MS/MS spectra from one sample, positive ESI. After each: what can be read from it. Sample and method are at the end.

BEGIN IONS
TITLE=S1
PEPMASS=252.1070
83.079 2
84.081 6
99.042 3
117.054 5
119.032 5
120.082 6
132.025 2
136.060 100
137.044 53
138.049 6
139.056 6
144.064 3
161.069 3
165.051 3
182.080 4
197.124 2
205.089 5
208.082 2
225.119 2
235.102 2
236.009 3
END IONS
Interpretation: Tentatively Deoxyadenosine, Nc1ncnc2c1ncn2C1CC(O)C(CO)O1 (C10H13N5O3, [M+H]+). (p = 0.57). Observed at 62 s.
Candidates for C10H13N5O3 [M+H]+, with the chance of each: Deoxyadenosine, Nc1ncnc2c1ncn2C1CC(O)C(CO)O1 (57%) | 5'-deoxyadenosine, CC1OC(n2cnc3c(N)ncnc32)C(O)C1O (4%) | cordycepin, Nc1ncnc2c1ncn2C1OC(CO)CC1O (4%) | not listed (35%)
Fragment ions: m/z 137.044 C5H5N4O+ | m/z 136.060 C5H6N5+ | m/z 117.054 C5H9O3+ | m/z 84.081 C5H10N+

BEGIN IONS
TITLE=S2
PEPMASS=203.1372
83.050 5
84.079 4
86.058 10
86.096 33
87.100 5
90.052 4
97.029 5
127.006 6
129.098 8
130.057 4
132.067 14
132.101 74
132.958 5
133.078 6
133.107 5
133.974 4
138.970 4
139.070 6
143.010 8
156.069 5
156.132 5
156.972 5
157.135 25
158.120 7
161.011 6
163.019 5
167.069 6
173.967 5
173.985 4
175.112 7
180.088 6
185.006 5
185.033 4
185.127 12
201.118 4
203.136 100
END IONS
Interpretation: Ion C9H19N2O3+, likely [M+H]+ of C9H18N2O3; structure open. (p = 0.83). Observed at 70 s.
Candidates for C9H18N2O3 [M+H]+, with the chance of each: Ala-Ile, CCC(C)C(NC(=O)C(C)N)C(=O)O (19%) | Ala-Leu, CC(C)CC(NC(=O)C(C)N)C(=O)O (15%) | H-Beta-Ala-Leu-OH, CC(C)CC(NC(=O)CCN)C(=O)O (5%) | not listed (61%)
Fragment ions: m/z 203.136 precursor | m/z 185.127 C9H17N2O2+ (H2O lost) | m/z 132.101 C6H14NO2+ (C3H5NO lost) | m/z 97.029 C5H5O2+ | m/z 86.096 C5H12N+ | m/z 86.058 C4H8NO+ | m/z 84.079 C5H10N+ | m/z 83.050 C5H7O+

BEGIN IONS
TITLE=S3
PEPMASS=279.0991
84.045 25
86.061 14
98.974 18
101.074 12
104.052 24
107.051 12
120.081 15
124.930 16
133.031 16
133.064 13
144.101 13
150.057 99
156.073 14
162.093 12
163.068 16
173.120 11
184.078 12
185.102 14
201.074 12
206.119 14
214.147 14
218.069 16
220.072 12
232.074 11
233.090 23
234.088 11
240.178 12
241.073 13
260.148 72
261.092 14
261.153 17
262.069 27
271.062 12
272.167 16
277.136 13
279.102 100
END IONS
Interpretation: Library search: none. No formula scored well. Neutral losses: C5H7NO3 to 150.057. Small ions: 84.045 C4H6NO+. Observed at 62 s.

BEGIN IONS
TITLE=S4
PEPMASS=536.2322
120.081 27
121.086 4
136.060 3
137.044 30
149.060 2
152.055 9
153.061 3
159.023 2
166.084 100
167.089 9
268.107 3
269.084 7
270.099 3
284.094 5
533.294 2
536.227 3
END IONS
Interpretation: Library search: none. Ranked ion formulas (unconfirmed): C23H38NO13+ (94% of fragment height). Small ions: 120.081 C8H10N+. Observed at 68 s.

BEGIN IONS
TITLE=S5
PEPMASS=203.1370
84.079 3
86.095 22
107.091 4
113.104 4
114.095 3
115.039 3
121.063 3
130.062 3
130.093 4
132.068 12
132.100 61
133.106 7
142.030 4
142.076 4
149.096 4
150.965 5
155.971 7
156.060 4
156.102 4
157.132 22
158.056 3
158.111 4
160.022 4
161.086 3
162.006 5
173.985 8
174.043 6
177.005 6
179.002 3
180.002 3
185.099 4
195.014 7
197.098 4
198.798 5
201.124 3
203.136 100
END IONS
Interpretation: Ion C9H19N2O3+, likely [M+H]+ of C9H18N2O3; structure open. (p = 0.84). Observed at 71 s.
Candidates for C9H18N2O3 [M+H]+, with the chance of each: Ala-Ile, CCC(C)C(NC(=O)C(C)N)C(=O)O (22%) | Ala-Leu, CC(C)CC(NC(=O)C(C)N)C(=O)O (17%) | not listed (61%)
Fragment ions: m/z 203.136 precursor | m/z 157.132 C8H17N2O+ (CH2O2 lost) | m/z 132.100 C6H14NO2+ (C3H5NO lost) | m/z 121.063 C8H9O+ (CH10N2O2 lost) | m/z 115.039 C5H7O3+ (C4H12N2 lost) | m/z 86.095 C5H12N+ | m/z 84.079 C5H10N+

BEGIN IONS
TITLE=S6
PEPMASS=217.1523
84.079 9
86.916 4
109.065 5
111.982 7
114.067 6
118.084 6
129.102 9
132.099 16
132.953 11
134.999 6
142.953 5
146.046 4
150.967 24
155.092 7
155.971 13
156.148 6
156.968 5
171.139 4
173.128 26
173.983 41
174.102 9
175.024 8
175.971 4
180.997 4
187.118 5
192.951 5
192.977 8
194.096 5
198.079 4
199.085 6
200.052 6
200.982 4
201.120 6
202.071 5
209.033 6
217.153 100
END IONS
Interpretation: Ion formula C10H21N2O3+; adduct and structure open. This scan alone may not settle the call. Observed at 63 s.

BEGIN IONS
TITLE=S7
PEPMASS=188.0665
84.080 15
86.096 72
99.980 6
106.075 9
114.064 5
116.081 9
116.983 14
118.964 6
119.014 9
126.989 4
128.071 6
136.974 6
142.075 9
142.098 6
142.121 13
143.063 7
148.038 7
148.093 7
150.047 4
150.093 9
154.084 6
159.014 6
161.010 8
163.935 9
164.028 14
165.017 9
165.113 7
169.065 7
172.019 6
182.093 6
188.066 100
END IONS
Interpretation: Ion formula C6H10N3O4+; adduct and structure open. This scan alone may not settle the call. Observed at 67 s.

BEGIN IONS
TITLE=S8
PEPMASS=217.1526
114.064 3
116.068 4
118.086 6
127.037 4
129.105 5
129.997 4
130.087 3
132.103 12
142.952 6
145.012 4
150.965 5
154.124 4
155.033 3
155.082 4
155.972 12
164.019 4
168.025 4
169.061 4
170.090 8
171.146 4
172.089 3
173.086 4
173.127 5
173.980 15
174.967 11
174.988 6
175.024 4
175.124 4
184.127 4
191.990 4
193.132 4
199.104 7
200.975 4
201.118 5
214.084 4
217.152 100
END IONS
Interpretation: Ion formula C10H21N2O3+; adduct and structure open. This scan alone may not settle the call. Observed at 66 s.

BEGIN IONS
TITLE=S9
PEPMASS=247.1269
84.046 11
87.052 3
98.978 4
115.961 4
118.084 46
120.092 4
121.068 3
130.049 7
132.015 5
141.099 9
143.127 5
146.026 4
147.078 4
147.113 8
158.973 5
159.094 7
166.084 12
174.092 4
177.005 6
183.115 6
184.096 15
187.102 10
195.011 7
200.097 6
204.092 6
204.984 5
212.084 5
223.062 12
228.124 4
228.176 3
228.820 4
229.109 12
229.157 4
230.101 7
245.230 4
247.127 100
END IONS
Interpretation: Ion C10H19N2O5+, likely [M+H]+ of C10H18N2O5; structure open. Observed at 70 s.

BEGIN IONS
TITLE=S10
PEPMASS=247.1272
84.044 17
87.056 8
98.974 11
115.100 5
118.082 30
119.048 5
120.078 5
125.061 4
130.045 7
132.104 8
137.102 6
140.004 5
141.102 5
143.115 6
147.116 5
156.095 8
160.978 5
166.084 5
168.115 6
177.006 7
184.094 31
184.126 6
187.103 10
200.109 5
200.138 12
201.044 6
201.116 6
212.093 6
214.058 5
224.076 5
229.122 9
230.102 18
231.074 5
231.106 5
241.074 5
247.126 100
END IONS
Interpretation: Ion formula probably C10H19N2O5+. Observed at 71 s.

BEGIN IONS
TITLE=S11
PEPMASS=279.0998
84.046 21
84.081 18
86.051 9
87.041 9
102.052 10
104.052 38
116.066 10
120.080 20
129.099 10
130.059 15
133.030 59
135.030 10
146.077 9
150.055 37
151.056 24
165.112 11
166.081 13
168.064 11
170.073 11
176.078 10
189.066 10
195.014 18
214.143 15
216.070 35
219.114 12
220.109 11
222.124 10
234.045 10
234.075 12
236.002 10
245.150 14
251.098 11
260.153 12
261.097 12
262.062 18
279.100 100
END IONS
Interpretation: Ion formula probably C10H19N2O5S+. Observed at 69 s.

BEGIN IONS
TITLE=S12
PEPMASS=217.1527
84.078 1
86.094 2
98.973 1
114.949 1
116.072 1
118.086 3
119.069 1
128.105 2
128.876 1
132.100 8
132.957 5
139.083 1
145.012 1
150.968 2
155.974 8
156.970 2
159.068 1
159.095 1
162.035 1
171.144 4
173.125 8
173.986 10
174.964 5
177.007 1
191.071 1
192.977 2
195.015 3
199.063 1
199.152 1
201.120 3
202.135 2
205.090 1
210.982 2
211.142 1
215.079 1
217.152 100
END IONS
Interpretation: Ion formula C10H21N2O3+; adduct and structure open. This scan alone may not settle the call. Observed at 69 s.

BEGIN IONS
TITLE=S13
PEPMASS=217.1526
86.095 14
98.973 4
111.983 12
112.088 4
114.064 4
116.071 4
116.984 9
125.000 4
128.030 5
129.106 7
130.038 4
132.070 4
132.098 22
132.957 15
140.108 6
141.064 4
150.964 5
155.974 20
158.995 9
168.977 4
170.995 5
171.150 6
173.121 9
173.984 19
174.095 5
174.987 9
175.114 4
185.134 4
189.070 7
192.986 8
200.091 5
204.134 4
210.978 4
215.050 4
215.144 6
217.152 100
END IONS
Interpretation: Ion formula C10H21N2O3+; adduct and structure open. This scan alone may not settle the call. Observed at 66 s.

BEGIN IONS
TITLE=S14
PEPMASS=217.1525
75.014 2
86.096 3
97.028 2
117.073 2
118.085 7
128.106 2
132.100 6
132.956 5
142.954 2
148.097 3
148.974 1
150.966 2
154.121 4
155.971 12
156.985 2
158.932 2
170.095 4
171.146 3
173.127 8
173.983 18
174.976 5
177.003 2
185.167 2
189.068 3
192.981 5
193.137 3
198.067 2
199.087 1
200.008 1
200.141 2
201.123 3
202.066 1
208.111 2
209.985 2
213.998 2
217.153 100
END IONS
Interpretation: Ion formula probably C10H21N2O3+. This scan alone may not settle the call. Observed at 71 s.

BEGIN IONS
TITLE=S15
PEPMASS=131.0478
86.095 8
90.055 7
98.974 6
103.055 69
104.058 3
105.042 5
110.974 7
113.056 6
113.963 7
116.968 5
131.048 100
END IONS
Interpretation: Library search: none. No formula scored well. Observed at 70 s.

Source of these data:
Sample origin: Mus musculus
Acquired on: maXis
Preparation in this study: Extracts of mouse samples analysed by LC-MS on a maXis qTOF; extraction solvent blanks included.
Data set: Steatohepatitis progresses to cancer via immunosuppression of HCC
Tags: HCC, NAFLD, NASH
